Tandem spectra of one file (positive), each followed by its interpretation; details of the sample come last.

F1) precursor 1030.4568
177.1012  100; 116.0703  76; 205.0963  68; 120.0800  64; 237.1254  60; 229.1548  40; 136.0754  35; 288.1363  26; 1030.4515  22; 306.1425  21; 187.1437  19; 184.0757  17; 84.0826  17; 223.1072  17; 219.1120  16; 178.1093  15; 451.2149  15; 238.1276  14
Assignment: Small ions: 116.0703 C5H10NO2+. Formula: undetermined. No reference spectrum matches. tR 393 s.

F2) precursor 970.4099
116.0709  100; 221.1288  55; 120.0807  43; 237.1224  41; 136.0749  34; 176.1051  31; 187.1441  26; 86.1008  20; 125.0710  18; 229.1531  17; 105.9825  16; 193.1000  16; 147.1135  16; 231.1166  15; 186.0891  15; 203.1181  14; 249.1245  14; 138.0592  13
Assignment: Small ions: 116.0709 C5H10NO2+. Formula: undetermined. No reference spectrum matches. tR 414 s.

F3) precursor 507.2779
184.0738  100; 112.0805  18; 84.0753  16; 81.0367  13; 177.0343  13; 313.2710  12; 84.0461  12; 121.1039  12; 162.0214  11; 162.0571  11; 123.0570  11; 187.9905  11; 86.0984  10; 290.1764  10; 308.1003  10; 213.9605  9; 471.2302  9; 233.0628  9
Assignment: Formula: undetermined. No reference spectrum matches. tR 498 s.

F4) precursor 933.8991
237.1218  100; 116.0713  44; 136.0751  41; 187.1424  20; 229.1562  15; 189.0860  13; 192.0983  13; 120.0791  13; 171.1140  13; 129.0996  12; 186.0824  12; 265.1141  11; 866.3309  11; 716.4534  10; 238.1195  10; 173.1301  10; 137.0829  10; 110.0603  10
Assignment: Small ions: 116.0713 C5H10NO2+. Formula: undetermined. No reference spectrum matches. tR 410 s.

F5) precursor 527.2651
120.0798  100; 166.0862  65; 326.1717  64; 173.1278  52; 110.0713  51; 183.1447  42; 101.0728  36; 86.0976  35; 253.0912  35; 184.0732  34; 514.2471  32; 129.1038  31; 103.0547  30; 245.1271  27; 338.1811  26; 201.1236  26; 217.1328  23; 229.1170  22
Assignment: Small ions: 103.0547 C8H7+, 86.0976 C5H12N+. Formula: undetermined. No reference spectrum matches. tR 362 s.

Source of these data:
Sample origin: Solanum tuberosum
Acquired on: maXis Impact
Preparation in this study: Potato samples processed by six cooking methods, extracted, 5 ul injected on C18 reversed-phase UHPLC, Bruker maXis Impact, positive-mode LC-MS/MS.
Sample: method: C18 reversed-phase, positive polarity, maXis Impact; flesh color: White; strain: Russet Burbank; material: potato tuber; treatment: Microwaved
Title: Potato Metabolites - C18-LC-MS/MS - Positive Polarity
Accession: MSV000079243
